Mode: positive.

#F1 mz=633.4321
197.0750	3
214.1598	3
223.0618	5
235.1653	3
304.2581	3
316.2042	3
319.2213	4
351.3187	2
357.0726	2
404.2417	3
461.4009	3
465.2342	3
521.3070	38	C27H46NaO8+
522.3120	9
554.3995	3
577.3665	6
620.4988	2
630.4722	4
630.5962	3
631.5068	2
631.6069	4
633.4349	100	C35H62NaO8+ (precursor)
Call: Ion formula probably C35H62NaO8+. This scan alone may not settle the call. Estimated probability 0.79. Eluted at 10.2 min.
Candidates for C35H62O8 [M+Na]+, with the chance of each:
- CCCCCCCC1(CCCCCCC=CC2COC(C)(C)OC2(CC(=O)OC(C)(C)C)C(=O)OC(C)(C)C)OCCO1 (0.15)
- CC(C)CCCCC1(CCCCCCC=CC2COC(C)(C)OC2(CC(=O)OC(C)(C)C)C(=O)OC(C)(C)C)OCCO1 (0.09)
- not listed (0.76)

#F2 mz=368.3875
195.1657	1
199.9644	4
200.2009	1
200.9679	1
203.0687	2
214.2191	2
238.2472	1
255.1116	1
284.2942	48	C18H38NO+
285.2959	14
286.3066	1
298.3055	2
312.3225	9
322.2078	1
326.3514	1
334.2878	2
352.1849	1
366.3697	9
368.3880	100	C24H50NO+ (precursor)
Call: C24H50NO+; most likely C24H49NO as [M+H]+. No structure assigned. Class: Fatty Acyls. This scan alone may not settle the call. Estimated probability 0.90. Eluted at 10.2 min.

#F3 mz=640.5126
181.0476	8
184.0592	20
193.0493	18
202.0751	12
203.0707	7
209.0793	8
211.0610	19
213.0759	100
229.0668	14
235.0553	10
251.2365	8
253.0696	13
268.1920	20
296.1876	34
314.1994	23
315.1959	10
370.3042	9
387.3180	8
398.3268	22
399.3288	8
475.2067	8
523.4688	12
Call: Ion formula probably C37H70NO7+. This scan alone may not settle the call. Eluted at 10.3 min.

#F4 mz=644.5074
181.0511	3
181.0820	3
183.0714	4
185.0858	4
191.1399	3
193.0479	11
195.0630	5
196.0697	3
207.0686	8
211.0597	14	C10H11O5+
212.0596	3
213.0755	100	C10H13O5+
214.0797	13
215.0464	5
217.0499	2
229.0677	3
235.0593	3
253.0732	5
323.1840	3
358.2292	3
535.3253	15
642.4617	2
Call: Ion formula probably C36H70NO8+. This scan alone may not settle the call. Estimated probability 0.69. Eluted at 10.3 min.

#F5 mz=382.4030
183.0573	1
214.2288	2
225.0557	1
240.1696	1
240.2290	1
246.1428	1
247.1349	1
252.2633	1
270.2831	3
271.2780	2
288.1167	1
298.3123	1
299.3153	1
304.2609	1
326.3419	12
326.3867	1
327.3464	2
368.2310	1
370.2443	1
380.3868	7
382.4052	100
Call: Ion formula probably C25H52NO+. This scan alone may not settle the call. Eluted at 10.4 min.

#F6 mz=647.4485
195.0658	5	C10H11O4+
211.0608	9	C10H11O5+
212.0627	3
213.0762	11	C10H13O5+
267.1502	3
363.1835	4
423.2052	3
474.2892	10
475.3015	21	C26H44NaO6+
476.2979	3
477.3091	3
509.4529	35
510.4597	10
535.3252	29	C28H48NaO8+
536.3275	8
537.3278	3
587.4248	22	C34H60NaO6+
588.4298	10
589.4426	5	C34H62NaO6+
645.5213	3
645.5740	4
647.4499	100	C36H64NaO8+ (precursor)
Call: C36H64NaO8+; most likely C36H64O8 as [M+Na]+. No structure assigned. Estimated probability 0.83. Eluted at 10.4 min.

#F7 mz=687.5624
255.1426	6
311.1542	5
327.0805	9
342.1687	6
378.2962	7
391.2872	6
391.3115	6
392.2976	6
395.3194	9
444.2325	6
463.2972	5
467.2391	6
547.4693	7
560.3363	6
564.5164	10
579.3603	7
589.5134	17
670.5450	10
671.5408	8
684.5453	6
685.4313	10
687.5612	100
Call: Ion formula probably C40H76N2NaO5+. This ion alone may not settle the call. Eluted at 10.4 min.

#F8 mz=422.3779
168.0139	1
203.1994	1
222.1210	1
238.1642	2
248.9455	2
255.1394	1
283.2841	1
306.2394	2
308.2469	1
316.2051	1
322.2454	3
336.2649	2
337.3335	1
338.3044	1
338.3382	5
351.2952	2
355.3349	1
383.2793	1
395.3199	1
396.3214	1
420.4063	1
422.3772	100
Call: Ion formula probably C30H48N+. This scan alone may not settle the call. Eluted at 10.4 min.

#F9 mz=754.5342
194.9969	24
270.1340	7	C13H20NO5+
285.2664	8
325.1231	8
346.1500	7
409.2687	7
563.5054	100
564.5154	24	C39H66NO+
566.3571	8	C29H54NNaO6P+
567.3381	8
585.4896	11	C38H65O4+
591.5380	27
594.3787	9
613.5184	45
614.5081	24
617.5473	26	C38H74NaO4+
692.4883	17
711.4850	25
712.4962	14
713.9595	10
735.5321	10
751.5319	15
Call: Probably PE 35:1, C40H78NO8P, as [M+Na]+. Estimated probability 0.74. Eluted at 10.4 min.

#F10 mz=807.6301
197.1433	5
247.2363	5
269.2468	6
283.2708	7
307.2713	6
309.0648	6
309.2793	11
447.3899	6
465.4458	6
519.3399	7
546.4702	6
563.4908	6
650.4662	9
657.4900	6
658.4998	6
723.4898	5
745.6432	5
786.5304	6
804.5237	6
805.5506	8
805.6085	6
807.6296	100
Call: Ion formula probably C46H88NaO9+. This ion alone may not settle the call. Eluted at 10.4 min.

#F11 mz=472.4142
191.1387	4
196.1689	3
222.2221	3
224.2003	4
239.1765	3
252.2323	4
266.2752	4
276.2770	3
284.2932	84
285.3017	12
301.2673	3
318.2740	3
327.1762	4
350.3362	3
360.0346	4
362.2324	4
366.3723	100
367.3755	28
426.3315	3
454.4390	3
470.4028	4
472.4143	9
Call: Ranked ion formulas (unconfirmed): C31H54NO2+ 0.88. The first would be C31H53NO2 as [M+H]+. Under C31H54NO2+: peaks explained: 366.3723 C24H48NO+, 284.2932 C18H38NO+, 252.2323 C16H30NO+. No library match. Eluted at 10.5 min.

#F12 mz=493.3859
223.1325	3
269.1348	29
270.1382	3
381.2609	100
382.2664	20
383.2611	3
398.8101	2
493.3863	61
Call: Formula: undetermined. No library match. Eluted at 10.5 min.

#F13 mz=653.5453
190.1216	7	C12H16NO+
192.1380	21	C12H18NO+
218.1161	5
220.0974	3
236.1282	14	C13H18NO3+
237.1295	3
238.1435	2
262.1063	9	C14H16NO4+
264.1223	100	C14H18NO4+
265.1254	14
266.1265	2
282.1317	16
283.1384	3
509.4529	5
510.4578	7
544.3594	4
546.3788	2
Call: Ion formula probably C38H73N2O6+. This ion alone may not settle the call. Estimated probability 0.68. Eluted at 10.5 min.

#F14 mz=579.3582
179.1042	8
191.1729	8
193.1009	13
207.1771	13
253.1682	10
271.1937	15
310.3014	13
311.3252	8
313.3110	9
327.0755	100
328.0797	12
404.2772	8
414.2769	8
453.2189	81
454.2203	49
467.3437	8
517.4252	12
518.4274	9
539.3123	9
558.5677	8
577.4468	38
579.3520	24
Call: Ion formula probably C36H52O4P+. Eluted at 10.5 min.

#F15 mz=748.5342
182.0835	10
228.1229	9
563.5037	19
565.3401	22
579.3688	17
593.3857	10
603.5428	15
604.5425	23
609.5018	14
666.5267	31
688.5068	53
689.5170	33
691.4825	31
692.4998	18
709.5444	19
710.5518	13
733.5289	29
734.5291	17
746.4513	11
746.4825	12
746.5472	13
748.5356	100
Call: Ion formula probably C41H75NNaO9+. This ion alone may not settle the call. Eluted at 10.5 min.

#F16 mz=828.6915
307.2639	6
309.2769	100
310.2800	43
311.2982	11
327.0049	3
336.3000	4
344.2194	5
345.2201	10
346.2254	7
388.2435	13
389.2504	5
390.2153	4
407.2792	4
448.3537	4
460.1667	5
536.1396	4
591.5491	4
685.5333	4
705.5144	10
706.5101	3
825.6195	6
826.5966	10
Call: Ion formula probably C48H94NO9+. Eluted at 10.6 min.

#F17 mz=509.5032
225.2375	3
227.2383	3
253.2649	16
254.2465	100	C16H32NO+
255.2534	29
268.3037	3
271.2721	14
281.2950	15	C18H37N2+
282.2791	88	C18H36NO+
283.2813	26
299.3073	5
300.2992	3
309.3240	5
310.3100	12	C20H40NO+
325.3215	3
363.4141	3
404.7808	3
408.7935	4
436.4505	3
493.3767	3
507.4780	3
507.5359	3
Call: Ion formula probably C32H65N2O2+. This scan alone may not settle the call. Estimated probability 0.77. Eluted at 10.6 min.
Candidates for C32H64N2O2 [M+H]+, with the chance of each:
- N-[2-(tetradecanoylamino)ethyl]hexadecanamide, CCCCCCCCCCCCCCCC(=O)NCCNC(=O)CCCCCCCCCCCCC (0.07)
- N-[4-(tetradecanoylamino)butyl]tetradecanamide, CCCCCCCCCCCCCC(=O)NCCCCNC(=O)CCCCCCCCCCCCC (0.03)
- not listed (0.90)

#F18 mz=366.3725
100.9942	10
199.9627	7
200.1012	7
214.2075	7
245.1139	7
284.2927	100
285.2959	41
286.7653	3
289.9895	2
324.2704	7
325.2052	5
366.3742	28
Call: The ion is C24H48NO+. This scan alone may not settle the call. Eluted at 10.6 min.

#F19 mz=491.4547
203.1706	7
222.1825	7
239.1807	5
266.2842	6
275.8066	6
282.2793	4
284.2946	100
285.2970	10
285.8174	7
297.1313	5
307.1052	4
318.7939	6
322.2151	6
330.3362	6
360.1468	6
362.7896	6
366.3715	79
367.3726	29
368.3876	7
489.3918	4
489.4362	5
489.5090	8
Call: Ranked ion formulas (unconfirmed): C31H59N2O2+ 0.09. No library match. Eluted at 10.6 min.

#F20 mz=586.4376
324.2060	3
342.2174	2
362.1887	6	C20H29NO3P+
418.2487	30	C24H37NO3P+
419.2552	14
474.3114	100	C28H45NO3P+
475.3182	33
476.3173	6
530.3730	25	C32H53NO3P+
531.3795	16
Call: C36H61NO3P+; most likely C36H60NO3P as [M+H]+. No structure assigned. Estimated probability 0.81. Eluted at 10.7 min.
Candidates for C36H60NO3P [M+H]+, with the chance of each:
- CCCCN(CCCC)P(=O)(Oc1ccc(C(C)(C)C)cc1C(C)(C)C)Oc1ccc(C(C)(C)C)cc1C(C)(C)C (in silico) (0.11)
- CC(C)(C)c1cc(C(C)(C)C)c(OP(N)(=O)Oc2c(C(C)(C)C)cc(C(C)(C)C)cc2C(C)(C)C)c(C(C)(C)C)c1 (in silico) (0.03)
- not listed (0.86)

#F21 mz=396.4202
266.2834	1	C18H36N+
284.2913	1
285.2951	1
340.3555	11	C22H46NO+
341.3612	2
353.3961	1
396.4201	100	C26H54NO+ (precursor)
Call: C26H54NO+; most likely C26H53NO as [M+H]+. No structure assigned. Class: Fatty Acyls. This scan alone may not settle the call. Estimated probability 0.79. Eluted at 10.7 min.
Candidates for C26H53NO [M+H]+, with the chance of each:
- N,N-dibutyloctadecanamide, CCCCCCCCCCCCCCCCCC(=O)N(CCCC)CCCC (0.17)
- N,N-bis(2-methylpropyl)octadecanamide, CCCCCCCCCCCCCCCCCC(=O)N(CC(C)C)CC(C)C (0.07)
- 16-methyl-N-octylheptadecanamide, CCCCCCCCNC(=O)CCCCCCCCCCCCCCC(C)C (0.03)
- not listed (0.73)

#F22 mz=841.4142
217.1006	13	C17H13+
311.1005	11
396.4317	18
397.1727	15
407.3005	14	C21H43O7+
415.1751	46	C23H27O7+
417.1810	16
437.3022	11
471.2586	16	C24H39O9+
563.2256	100	C32H35O9+
564.2318	30
566.4050	11
607.4265	29	C46H55+
619.2922	79	C36H43O9+
620.2885	21
621.3033	22	C36H45O9+
621.9946	11
675.3605	20
719.5139	13
761.6041	24
783.5703	18
839.5745	12
Call: Tentatively CC(C)(C)c1cc(CCC(=O)OCC(COC(=O)CCc2ccc(O)cc2)(COC(=O)CCc2ccc(O)cc2)COC(=O)CCc2ccc(O)cc2)cc(C(C)(C)C)c1O (C49H60O12, [M+H]+). This scan alone may not settle the call. Estimated probability 0.59. Eluted at 10.8 min.
Candidates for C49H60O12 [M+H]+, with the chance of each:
- CC(C)(C)c1cc(CCC(=O)OCC(COC(=O)CCc2ccc(O)cc2)(COC(=O)CCc2ccc(O)cc2)COC(=O)CCc2ccc(O)cc2)cc(C(C)(C)C)c1O (0.59)
- not listed (0.41)

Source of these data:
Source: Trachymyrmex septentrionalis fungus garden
MS platform: maXis
This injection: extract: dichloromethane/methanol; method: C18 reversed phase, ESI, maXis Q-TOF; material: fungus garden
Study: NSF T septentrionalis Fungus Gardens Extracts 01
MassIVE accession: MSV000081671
